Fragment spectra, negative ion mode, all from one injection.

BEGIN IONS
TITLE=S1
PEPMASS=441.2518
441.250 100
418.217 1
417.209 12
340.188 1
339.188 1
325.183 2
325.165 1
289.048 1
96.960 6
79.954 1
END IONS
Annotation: Best ion formula, uncertain: C20H41O8S-. This ion alone may not settle the call. tR 26 s.

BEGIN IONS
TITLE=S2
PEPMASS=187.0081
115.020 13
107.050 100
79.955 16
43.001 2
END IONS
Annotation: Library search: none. Tentative formulas, best first: C7H7O4S- 0.48. tR 23 s.

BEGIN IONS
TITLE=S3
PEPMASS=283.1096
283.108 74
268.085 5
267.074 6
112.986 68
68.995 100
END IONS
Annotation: Best ion formula, uncertain: C16H15N2O3-. This scan alone may not settle the call. Some main peaks are unassigned, so the spectrum may be mixed. tR 28 s.

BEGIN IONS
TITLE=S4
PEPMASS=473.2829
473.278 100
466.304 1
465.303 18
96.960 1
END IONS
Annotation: Best ion formula, uncertain: C28H42O4P-. This scan alone may not settle the call. tR 23 s.

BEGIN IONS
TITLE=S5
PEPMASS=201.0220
187.035 3
187.010 5
121.067 61 C8H9O- (loss of SO3)
115.022 13 C5H7OS- (loss of C3H2O3)
107.051 100 C7H7O- (loss of CH2O3S)
106.048 8
106.037 8
80.969 3
79.958 31
61.989 5
57.977 8
END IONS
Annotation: C8H9O4S-; most likely C8H10O4S as [M-H]-. No structure assigned. This scan alone may not settle the call. (p = 0.82). tR 23 s.
Chance of each structure for C8H10O4S [M-H]-: 4-ethylphenyl hydrogen sulfate, CCc1ccc(OS(=O)(=O)O)cc1: 16%; 3-ethylphenyl sulfate, CCc1cccc(OS(=O)(=O)O)c1: 4%; 2,5-dimethylphenyl hydrogen sulfate, Cc1ccc(C)c(OS(=O)(=O)O)c1: 3%; none of these: 77%

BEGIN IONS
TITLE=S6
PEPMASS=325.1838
325.183 100 C18H29O3S- (precursor)
311.166 7 C17H27O3S- (loss of CH2)
197.029 1 C9H9O3S-
184.021 1
183.012 10 C8H7O3S-
END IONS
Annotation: [M-H]- of C18H30O3S; probably Dodecylbenzenesulfonic acid, CCCCCCCCCCCCc1ccc(S(=O)(=O)O)cc1 or a near isomer. (p = 0.72). tR 26 s.
Chance of each structure for C18H30O3S [M-H]-: 4-dodecan-2-ylbenzenesulfonic acid, CCCCCCCCCCC(C)c1ccc(S(=O)(=O)O)cc1: 13%; Dodecylbenzenesulfonic acid, CCCCCCCCCCCCc1ccc(S(=O)(=O)O)cc1: 10%; 4-dodecan-3-ylbenzenesulfonic acid, CCCCCCCCCC(CC)c1ccc(S(=O)(=O)O)cc1: 7%; none of these: 70%

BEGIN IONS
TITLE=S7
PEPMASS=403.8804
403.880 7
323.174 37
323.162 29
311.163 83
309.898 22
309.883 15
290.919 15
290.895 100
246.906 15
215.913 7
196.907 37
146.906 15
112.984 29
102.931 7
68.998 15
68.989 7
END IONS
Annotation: Likely inorganic or metal-containing ion. (p = 0.65). tR 28 s.

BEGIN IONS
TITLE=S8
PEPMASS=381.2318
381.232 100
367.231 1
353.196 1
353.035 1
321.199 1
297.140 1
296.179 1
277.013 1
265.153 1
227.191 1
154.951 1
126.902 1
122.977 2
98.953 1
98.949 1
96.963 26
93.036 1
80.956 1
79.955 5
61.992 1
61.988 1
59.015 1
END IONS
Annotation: Best ion formula, uncertain: C18H37O6S-. This scan alone may not settle the call. tR 24 s.

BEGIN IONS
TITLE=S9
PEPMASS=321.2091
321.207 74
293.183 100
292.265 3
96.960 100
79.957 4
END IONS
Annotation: Best ion formula, uncertain: C16H33O4S-. This ion alone may not settle the call. tR 23 s.

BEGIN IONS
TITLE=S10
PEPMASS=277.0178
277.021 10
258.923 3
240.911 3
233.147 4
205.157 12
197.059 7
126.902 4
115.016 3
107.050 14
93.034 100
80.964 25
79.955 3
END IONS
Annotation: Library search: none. Tentative formulas, best first: C13H9O5S- 0.35. tR 27 s.

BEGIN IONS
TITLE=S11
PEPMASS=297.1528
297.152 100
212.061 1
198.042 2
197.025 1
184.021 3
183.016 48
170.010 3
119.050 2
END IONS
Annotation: The ion is C16H25O3S-. This scan alone may not settle the call. tR 26 s.

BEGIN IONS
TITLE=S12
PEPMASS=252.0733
188.109 2
134.011 7 C4H8NS2-
79.958 100
END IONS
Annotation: C9H18NO3S2-; most likely C9H19NO3S2 as [M-H]-. No structure assigned. This scan alone may not settle the call. (p = 0.79). tR 25 s.

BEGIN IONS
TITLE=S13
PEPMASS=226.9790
112.986 20 C2F3O2-
68.996 100 CF3-
END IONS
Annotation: The ion is C4HF6O4-. (p = 0.95). tR 28 s.

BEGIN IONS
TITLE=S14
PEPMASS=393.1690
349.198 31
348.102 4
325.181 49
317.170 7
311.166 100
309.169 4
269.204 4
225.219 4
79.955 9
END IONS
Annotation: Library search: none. Tentative formulas, best first: C16H29N2O7S- 0.26. tR 26 s.

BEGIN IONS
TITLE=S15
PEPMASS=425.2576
425.258 100 C20H41O7S- (precursor)
382.242 1
381.229 25 C18H37O6S- (loss of C2H4O)
381.100 1
380.206 1
380.028 1
361.144 1
349.193 1
341.197 1
340.198 3
339.194 1
325.181 1
324.168 1
265.144 1
122.974 1
96.961 7 HO4S-
80.961 1
79.957 2
61.989 2
END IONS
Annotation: C20H41O7S-; most likely C20H42O7S as [M-H]-. No structure assigned. Likely class: Organic sulfuric acids and derivatives. This scan alone may not settle the call. (p = 0.90). tR 24 s.
Chance of each structure for C20H42O7S [M-H]-: 2-[2-(2-tetradecoxyethoxy)ethoxy]ethyl hydrogen sulfate, CCCCCCCCCCCCCCOCCOCCOCCOS(=O)(=O)O: 28%; none of these: 72%

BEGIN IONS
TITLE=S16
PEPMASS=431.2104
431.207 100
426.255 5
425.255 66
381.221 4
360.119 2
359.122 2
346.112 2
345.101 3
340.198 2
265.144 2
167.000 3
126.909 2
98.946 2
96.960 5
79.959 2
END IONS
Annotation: Best ion formula, uncertain: C19H36NaO7S-. This ion alone may not settle the call. tR 24 s.

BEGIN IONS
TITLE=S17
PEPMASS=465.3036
465.300 100 C27H45O4S- (precursor)
387.172 1
96.960 10 HO4S-
END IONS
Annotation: C27H45O4S-; most likely C27H46O4S as [M-H]-. No structure assigned. Likely class: Steroids and steroid derivatives. This scan alone may not settle the call. (p = 0.91). tR 24 s.
Chance of each structure for C27H46O4S [M-H]-: cholesterol sulfate, CC(C)CCCC(C)C1CCC2C3CC=C4CC(OS(=O)(=O)O)CCC4(C)C3CCC12C: 37%; CC(C)CCCC(C)C1CCC2C3CC=C4C(OS(=O)(=O)O)CCCC4(C)C3CCC12C: 10%; CC(CCC(C)(C)C)C1CCC2C3CC=C4CC(OS(=O)(=O)O)CCC4(C)C3CCC12C: 9%; CC(C)CCCC(C)C1CCC2C3CC=C4CCCC(OS(=O)(=O)O)C4(C)C3CCC12C: 9%; CC(C)CCCC(C)C1CC2C3CC=C4CC(OS(=O)(=O)O)CCC4(C)C3CCC2(C)C1: 7%; none of these: 28%

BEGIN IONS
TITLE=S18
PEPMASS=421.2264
421.223 15 C20H37O7S- (precursor)
387.175 4
80.965 100 HO3S-
END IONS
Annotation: Tentatively Docusate, CCCCC(CC)COC(=O)CC(C(=O)OCC(CC)CCCC)S(=O)(=O)O or a related isomer (C20H38O7S, [M-H]-). Likely class: Fatty Acyls. (p = 0.52). tR 23 s.
Chance of each structure for C20H38O7S [M-H]-: Docusate, CCCCC(CC)COC(=O)CC(C(=O)OCC(CC)CCCC)S(=O)(=O)O: 48%; 1,4-dioctoxy-1,4-dioxobutane-2-sulfonic acid, CCCCCCCCOC(=O)CC(C(=O)OCCCCCCCC)S(=O)(=O)O: 12%; 1,4-di(octan-3-yloxy)-1,4-dioxobutane-2-sulfonic acid, CCCCCC(CC)OC(=O)CC(C(=O)OC(CC)CCCCC)S(=O)(=O)O: 3%; none of these: 37%

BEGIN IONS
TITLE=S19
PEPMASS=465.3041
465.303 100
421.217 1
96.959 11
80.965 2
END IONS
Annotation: The ion is C27H45O4S-. tR 23 s.

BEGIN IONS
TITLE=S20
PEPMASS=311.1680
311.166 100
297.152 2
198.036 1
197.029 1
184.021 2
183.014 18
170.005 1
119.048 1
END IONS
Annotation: The ion is C17H27O3S-. May be an in-source fragment. tR 26 s.

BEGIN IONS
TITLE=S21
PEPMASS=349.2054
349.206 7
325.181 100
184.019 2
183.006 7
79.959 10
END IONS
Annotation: Best ion formula, uncertain: C17H33O5S-. This ion alone may not settle the call. Some main peaks are unassigned, so the spectrum may be mixed. tR 26 s.

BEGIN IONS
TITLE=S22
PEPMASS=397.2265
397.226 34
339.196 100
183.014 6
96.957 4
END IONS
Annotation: The ion is C18H37O7S-. This ion alone may not settle the call. Some main peaks are unassigned, so the spectrum may be mixed. tR 26 s.

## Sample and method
Sample origin: Homo sapiens
Instrument: ABI Sciex 6600 TripleTOF
Preparation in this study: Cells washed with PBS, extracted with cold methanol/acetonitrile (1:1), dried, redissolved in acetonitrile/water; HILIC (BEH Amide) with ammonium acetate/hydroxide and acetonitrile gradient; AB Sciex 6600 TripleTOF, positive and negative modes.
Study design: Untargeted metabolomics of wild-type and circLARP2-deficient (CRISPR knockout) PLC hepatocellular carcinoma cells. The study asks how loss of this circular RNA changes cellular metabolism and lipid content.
Genotype: wild type
Strain: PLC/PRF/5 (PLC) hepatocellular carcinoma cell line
Material: Cultured cells
Sample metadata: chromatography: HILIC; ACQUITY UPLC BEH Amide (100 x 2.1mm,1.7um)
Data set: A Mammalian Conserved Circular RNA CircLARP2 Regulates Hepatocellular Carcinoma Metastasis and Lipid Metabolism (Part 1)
